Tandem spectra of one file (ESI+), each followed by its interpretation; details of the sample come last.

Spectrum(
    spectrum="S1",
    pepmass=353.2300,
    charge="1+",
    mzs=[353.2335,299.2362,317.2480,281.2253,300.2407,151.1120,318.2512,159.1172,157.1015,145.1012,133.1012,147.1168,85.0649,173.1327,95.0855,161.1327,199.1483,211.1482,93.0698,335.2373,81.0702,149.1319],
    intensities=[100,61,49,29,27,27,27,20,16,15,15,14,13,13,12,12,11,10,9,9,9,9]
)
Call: Fragments with one fitting formula: 173.1327 C13H17+, 161.1327 C12H17+, 159.1172 C12H15+, 157.1015 C12H13+, 151.1120 C10H15O+, 147.1168 C11H15+, 145.1012 C11H13+, 133.1012 C10H13+, 95.0855 C7H11+, 93.0698 C7H9+, 85.0649 C5H9O+, 81.0702 C6H9+. No formula scored well. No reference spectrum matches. Observed at 4.8 min.

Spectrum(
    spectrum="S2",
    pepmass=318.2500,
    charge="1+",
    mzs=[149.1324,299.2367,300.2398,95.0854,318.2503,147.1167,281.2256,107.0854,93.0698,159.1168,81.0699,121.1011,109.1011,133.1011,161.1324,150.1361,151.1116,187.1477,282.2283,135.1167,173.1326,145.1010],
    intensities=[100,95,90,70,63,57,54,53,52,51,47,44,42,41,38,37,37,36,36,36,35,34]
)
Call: Tentative composition C21H33O2+. What was isolated is the M+1 isotope of that ion. Observed at 4.8 min.

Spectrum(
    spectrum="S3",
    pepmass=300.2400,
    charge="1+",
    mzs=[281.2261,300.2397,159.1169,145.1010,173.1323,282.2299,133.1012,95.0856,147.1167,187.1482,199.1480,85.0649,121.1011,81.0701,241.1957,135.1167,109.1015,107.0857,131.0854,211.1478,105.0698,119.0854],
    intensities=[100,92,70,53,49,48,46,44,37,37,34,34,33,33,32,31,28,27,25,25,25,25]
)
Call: Tentative composition C21H31O+. What was isolated is the M+1 isotope of that ion. Observed at 4.8 min.

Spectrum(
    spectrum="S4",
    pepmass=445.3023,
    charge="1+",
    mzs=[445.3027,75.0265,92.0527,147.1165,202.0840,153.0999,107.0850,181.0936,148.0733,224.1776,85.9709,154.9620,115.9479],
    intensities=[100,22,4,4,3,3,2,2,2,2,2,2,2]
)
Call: Ion formula C24H42N2NaO4+; adduct and structure open. Another ion of the same compound would help confirm this. Observed at 4.9 min.

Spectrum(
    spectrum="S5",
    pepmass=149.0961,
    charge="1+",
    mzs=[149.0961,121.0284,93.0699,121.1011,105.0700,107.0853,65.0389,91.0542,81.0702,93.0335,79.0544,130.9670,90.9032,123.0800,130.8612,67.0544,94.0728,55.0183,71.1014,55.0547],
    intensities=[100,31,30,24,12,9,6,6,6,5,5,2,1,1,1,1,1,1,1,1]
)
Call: Ion formula C10H13O+; adduct and structure open. Observed at 5.0 min.
Structure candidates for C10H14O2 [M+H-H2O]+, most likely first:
Perillic acid, C=C(C)C1CC=C(C(=O)O)CC1 (0.46)
something else (0.54)
Peak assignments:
m/z 65.0389 C5H5+ (C5H8O lost)
m/z 79.0544 C6H7+ (C4H6O lost)
m/z 81.0702 C6H9+ (C4H4O lost)
m/z 91.0542 C7H7+ (C3H6O lost)
m/z 93.0335 C6H5O+ (C4H8 lost)
m/z 93.0699 C7H9+ (C3H4O lost)
m/z 105.0700 C8H9+ (C2H4O lost)
m/z 107.0853 C8H11+ (C2H2O lost)
m/z 121.1011 C9H13+ (CO lost)
m/z 149.0961 precursor

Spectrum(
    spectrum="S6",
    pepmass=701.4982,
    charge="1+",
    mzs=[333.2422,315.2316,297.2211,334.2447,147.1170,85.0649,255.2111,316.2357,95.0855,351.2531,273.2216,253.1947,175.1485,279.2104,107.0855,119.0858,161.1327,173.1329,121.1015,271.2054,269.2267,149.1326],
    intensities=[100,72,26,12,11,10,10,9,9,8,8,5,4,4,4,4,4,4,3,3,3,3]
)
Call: Tentative composition C42H69O8+. Class: Steroids and steroid derivatives. Observed at 5.1 min.
Peak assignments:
m/z 85.0649 C5H9O+
m/z 95.0855 C7H11+
m/z 147.1170 C11H15+
m/z 175.1485 C13H19+
m/z 253.1947 C19H25+
m/z 255.2111 C19H27+
m/z 273.2216 C19H29O+
m/z 279.2104 C21H27+
m/z 297.2211 C21H29O+
m/z 315.2316 C21H31O2+
m/z 333.2422 C21H33O3+
m/z 351.2531 C21H35O4+

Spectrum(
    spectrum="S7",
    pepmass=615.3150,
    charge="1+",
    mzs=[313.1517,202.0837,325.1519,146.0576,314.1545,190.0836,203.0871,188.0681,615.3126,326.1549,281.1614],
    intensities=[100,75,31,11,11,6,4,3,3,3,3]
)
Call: [M+Na]+ of C33H44N4O6, probably Urobilinogen, CCC1=C(C)C(Cc2[nH]c(Cc3[nH]c(CC4NC(=O)C(C)=C4CC)c(C)c3CCC(=O)O)c(CCC(=O)O)c2C)NC1=O. Class: Tetrapyrroles and derivatives. Observed at 5.1 min.
Structure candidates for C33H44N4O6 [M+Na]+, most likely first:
Urobilinogen, CCC1=C(C)C(Cc2[nH]c(Cc3[nH]c(CC4NC(=O)C(C)=C4CC)c(C)c3CCC(=O)O)c(CCC(=O)O)c2C)NC1=O (0.74)
CCC1=C(C)C(Cc2[nH]c(Cc3[nH]c(CC4NC(=O)C(CC)=C4C)c(C)c3CCC(=O)O)c(CCC(=O)O)c2C)NC1=O (0.08)
something else (0.18)
Peak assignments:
m/z 146.0576 C7H9NNaO+
m/z 190.0836 C9H13NNaO2+
m/z 202.0837 C10H13NNaO2+
m/z 313.1517 C16H22N2NaO3+
m/z 325.1519 C17H22N2NaO3+
m/z 615.3126 precursor

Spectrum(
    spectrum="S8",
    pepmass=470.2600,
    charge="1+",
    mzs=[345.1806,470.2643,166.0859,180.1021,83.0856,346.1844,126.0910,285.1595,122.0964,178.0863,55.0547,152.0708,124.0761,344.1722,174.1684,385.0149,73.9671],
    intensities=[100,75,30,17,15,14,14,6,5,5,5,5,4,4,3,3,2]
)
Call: Fragments with one fitting formula: 126.0910 C7H12NO+, 122.0964 C8H12N+, 83.0856 C6H11+. No formula scored well. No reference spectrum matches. Observed at 5.2 min.

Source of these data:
Organism: Rattus norvegicus
Acquired on: Q Exactive
This injection: material: cecum; method: C18 reverse phase, positive mode, Q Exactive; setting: site NY; extract: 50% MeOH
Study: CMI - SEED - Cecum Metabolomics
Repository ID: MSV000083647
